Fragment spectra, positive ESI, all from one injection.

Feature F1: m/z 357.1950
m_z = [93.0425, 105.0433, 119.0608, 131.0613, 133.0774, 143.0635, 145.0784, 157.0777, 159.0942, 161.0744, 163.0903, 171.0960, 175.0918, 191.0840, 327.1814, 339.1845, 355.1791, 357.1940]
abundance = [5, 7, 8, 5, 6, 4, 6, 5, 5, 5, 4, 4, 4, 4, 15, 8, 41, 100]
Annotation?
Precursor loses H2O to 339.1845. Fragments with one fitting formula: 119.0608 C7H7N2+. Formula: undetermined. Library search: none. Retention 3.9 min.

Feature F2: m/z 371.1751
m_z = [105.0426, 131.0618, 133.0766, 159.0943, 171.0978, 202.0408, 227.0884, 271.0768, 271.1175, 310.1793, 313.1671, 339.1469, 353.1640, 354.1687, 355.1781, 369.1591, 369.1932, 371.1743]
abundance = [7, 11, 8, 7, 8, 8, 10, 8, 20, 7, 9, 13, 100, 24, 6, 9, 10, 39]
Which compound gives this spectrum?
Precursor loses H2O to 353.1640. Formula: undetermined. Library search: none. Retention 3.9 min.

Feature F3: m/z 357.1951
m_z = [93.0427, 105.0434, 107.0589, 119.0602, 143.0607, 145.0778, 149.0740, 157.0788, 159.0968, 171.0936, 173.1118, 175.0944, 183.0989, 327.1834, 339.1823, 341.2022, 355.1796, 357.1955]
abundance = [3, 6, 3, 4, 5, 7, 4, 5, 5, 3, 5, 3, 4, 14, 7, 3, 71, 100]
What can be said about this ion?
Precursor loses CH2O to 327.1834. Fragments with one fitting formula: 143.0607 C9H7N2+, 119.0602 C7H7N2+. Formula: undetermined. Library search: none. Retention 4.0 min.

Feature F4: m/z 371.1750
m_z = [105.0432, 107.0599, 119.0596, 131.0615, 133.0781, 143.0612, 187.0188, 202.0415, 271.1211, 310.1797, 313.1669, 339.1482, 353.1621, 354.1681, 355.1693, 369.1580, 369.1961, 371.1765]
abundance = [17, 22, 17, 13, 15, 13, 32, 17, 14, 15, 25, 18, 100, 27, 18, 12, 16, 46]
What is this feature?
Precursor loses CH4O to 339.1482. Fragments with one fitting formula: 107.0599 C6H7N2+. Formula: undetermined. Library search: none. Retention 4.0 min.

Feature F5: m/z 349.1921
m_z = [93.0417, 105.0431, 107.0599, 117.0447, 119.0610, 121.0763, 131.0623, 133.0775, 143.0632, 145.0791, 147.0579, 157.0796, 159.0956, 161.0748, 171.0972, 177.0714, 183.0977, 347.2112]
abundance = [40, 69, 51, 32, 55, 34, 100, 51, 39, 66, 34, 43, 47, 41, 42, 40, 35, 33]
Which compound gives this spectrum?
Fragments with one fitting formula: 117.0447 C7H5N2+, 107.0599 C6H7N2+. Formula: undetermined. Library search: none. Retention 4.0 min.

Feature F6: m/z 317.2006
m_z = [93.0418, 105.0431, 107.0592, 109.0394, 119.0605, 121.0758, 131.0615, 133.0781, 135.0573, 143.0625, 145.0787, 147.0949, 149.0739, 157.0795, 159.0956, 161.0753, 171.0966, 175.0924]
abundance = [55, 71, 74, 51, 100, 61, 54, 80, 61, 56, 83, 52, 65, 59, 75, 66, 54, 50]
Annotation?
Fragments with one fitting formula: 119.0605 C7H7N2+, 109.0394 C5H5N2O+. Formula: undetermined. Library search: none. Retention 4.0 min.

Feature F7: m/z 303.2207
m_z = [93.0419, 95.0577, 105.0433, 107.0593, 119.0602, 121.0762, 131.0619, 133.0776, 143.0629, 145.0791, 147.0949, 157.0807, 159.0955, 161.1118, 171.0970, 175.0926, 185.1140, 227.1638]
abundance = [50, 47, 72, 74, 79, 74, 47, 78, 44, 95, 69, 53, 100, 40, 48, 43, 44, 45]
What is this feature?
Formula: undetermined. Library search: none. Retention 4.0 min.

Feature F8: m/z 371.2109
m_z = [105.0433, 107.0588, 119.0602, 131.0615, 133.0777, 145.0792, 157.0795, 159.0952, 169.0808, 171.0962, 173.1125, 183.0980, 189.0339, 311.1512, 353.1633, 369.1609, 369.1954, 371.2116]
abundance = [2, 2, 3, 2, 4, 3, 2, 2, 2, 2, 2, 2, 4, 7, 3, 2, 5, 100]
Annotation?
Fragments with one fitting formula: 119.0602 C7H7N2+. Formula: undetermined. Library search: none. Retention 4.0 min.

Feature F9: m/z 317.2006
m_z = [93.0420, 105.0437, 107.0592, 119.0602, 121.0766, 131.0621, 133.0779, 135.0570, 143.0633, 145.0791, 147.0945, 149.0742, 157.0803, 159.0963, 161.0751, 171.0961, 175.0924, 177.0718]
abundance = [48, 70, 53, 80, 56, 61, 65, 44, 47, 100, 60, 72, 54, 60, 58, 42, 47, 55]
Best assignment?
Fragments with one fitting formula: 119.0602 C7H7N2+. Formula: undetermined. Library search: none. Retention 4.0 min.

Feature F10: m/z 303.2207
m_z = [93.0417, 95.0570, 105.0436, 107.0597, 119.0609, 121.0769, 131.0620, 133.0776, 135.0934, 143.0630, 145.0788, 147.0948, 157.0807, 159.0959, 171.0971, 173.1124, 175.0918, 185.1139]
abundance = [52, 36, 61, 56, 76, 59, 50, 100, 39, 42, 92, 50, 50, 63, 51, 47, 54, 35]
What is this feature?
Formula: undetermined. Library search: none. Retention 4.1 min.

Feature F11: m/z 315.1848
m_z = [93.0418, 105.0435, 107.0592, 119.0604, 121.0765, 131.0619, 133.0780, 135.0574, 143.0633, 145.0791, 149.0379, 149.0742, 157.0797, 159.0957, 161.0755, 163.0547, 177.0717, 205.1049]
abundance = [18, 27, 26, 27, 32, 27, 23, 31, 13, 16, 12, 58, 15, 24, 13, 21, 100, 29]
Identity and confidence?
Fragments with one fitting formula: 163.0547 C13H7+, 119.0604 C7H7N2+. Formula: undetermined. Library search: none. Retention 4.1 min.

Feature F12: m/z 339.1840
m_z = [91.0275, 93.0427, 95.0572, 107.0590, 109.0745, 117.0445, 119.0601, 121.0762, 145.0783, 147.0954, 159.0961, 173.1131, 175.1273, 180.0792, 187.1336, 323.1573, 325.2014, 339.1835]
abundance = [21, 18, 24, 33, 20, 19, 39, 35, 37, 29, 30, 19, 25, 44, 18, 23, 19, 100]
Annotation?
Fragments with one fitting formula: 119.0601 C7H7N2+, 117.0445 C7H5N2+. Formula candidates: C18H28ClN2O2+ (38% of fragment height). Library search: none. Retention 4.1 min.

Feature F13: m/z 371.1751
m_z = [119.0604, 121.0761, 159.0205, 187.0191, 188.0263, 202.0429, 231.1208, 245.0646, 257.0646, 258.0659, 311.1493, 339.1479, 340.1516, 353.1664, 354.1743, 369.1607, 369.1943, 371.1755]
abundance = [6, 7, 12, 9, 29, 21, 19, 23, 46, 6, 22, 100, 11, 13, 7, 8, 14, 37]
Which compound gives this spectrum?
Precursor loses CH4O to 339.1479. Fragments with one fitting formula: 119.0604 C7H7N2+. Formula: undetermined. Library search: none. Retention 4.1 min.

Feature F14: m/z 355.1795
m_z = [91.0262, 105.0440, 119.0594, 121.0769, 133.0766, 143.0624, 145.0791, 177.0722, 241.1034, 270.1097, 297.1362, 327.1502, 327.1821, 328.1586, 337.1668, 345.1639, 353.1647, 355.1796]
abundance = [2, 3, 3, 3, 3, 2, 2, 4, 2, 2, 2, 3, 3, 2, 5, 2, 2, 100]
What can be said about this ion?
Formula: undetermined. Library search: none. Retention 4.1 min.

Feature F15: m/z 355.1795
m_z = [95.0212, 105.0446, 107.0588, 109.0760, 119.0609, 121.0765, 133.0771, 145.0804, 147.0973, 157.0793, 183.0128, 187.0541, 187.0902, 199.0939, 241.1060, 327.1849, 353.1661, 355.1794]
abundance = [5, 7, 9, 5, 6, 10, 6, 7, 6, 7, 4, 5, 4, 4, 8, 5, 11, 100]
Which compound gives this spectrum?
Precursor loses CO to 327.1849. Fragments with one fitting formula: 119.0609 C7H7N2+, 109.0760 C6H9N2+, 105.0446 C6H5N2+. Formula: undetermined. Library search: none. Retention 4.2 min.

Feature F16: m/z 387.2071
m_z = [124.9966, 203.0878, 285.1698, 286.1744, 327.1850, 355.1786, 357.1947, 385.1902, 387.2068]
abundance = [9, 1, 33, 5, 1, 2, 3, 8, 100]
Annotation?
Formula candidates: C16H37O6P2+ (49% of fragment height). Top candidate: [M+H]+ of C16H36O6P2. Under C16H37O6P2+: fragment formulas: 357.1947 C15H35O5P2+, 355.1786 C15H33O5P2+. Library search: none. Retention 4.2 min.

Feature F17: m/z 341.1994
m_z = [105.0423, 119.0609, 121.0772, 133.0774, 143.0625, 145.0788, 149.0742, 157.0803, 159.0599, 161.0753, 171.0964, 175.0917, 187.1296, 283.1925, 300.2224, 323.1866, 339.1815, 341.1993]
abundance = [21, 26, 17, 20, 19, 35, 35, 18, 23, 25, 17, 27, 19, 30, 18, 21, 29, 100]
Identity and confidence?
Fragments with one fitting formula: 119.0609 C7H7N2+. Formula: undetermined. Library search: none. Retention 4.2 min.

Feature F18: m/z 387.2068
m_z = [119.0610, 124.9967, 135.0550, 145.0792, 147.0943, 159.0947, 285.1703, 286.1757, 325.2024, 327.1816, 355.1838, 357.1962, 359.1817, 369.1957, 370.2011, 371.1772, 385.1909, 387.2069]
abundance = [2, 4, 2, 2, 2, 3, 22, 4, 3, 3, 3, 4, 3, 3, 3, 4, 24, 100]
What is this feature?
Precursor loses H2O to 369.1957, CH2O to 357.1962. Formula candidates: C17H31N4O4S+ (54% of fragment height). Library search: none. Retention 4.2 min.

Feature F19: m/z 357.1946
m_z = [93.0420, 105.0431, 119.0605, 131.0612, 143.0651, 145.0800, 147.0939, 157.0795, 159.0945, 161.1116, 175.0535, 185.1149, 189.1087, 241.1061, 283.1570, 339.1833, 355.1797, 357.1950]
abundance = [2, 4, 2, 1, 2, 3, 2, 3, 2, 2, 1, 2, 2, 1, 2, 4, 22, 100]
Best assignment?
Precursor loses H2O to 339.1833. Fragments with one fitting formula: 119.0605 C7H7N2+. Formula: undetermined. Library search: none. Retention 4.2 min.

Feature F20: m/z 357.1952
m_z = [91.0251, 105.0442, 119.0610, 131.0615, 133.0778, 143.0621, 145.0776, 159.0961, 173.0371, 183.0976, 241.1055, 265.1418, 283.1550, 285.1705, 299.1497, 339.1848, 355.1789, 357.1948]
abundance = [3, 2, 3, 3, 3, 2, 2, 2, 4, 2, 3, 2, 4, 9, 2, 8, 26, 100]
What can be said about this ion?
Precursor loses H2O to 339.1848. Fragments with one fitting formula: 105.0442 C6H5N2+. Formula: undetermined. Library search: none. Retention 4.3 min.

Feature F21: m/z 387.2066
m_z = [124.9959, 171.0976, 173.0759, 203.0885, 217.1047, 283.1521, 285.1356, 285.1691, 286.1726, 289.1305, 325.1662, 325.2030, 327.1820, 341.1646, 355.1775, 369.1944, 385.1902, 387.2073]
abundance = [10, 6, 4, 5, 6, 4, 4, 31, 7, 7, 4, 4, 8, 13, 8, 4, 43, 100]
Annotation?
Precursor loses C2H6O to 341.1646. Formula: undetermined. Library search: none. Retention 4.3 min.

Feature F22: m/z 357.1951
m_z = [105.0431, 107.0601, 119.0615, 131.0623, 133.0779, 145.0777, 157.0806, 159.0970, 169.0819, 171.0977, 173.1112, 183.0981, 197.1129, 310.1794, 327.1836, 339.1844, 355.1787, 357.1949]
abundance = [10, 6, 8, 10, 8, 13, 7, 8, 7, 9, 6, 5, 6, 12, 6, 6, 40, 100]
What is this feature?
Precursor loses H2O to 339.1844, CH2O to 327.1836. Fragments with one fitting formula: 107.0601 C6H7N2+. Formula candidates: C17H30N2O4P+ (59% of fragment height). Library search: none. Retention 4.3 min.

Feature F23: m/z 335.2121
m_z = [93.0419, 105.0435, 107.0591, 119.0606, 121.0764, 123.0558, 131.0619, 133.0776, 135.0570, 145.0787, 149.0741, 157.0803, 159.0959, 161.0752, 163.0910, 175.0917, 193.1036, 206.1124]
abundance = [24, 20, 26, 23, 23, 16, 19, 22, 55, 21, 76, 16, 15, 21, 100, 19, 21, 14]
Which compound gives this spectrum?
Fragments with one fitting formula: 123.0558 C6H7N2O+, 119.0606 C7H7N2+. Formula: undetermined. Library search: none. Retention 4.3 min.

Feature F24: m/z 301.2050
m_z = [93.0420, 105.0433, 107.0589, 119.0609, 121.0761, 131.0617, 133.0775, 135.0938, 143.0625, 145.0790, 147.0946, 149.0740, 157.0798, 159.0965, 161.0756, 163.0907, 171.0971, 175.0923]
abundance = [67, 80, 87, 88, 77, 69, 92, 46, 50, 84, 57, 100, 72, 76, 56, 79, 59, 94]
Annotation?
Formula: undetermined. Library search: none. Retention 4.3 min.

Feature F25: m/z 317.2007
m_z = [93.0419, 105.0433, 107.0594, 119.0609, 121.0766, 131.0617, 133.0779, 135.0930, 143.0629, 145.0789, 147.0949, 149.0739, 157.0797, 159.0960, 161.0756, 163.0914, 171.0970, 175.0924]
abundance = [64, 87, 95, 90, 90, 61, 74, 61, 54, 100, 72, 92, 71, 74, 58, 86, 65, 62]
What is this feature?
Fragments with one fitting formula: 119.0609 C7H7N2+. Formula: undetermined. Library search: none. Retention 4.3 min.

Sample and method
Species: Sarcophyton glaucum
Acquired on: maXis
Run details: method: C18 reverse phase, ESI positive, maXis; material: soft coral, dried; setting: marine, 5-30 m depth; extract: dichloromethane-methanol (1:1)
Data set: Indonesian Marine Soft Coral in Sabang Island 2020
Keywords: Diterpenoid, Cembrane, Sabang Island
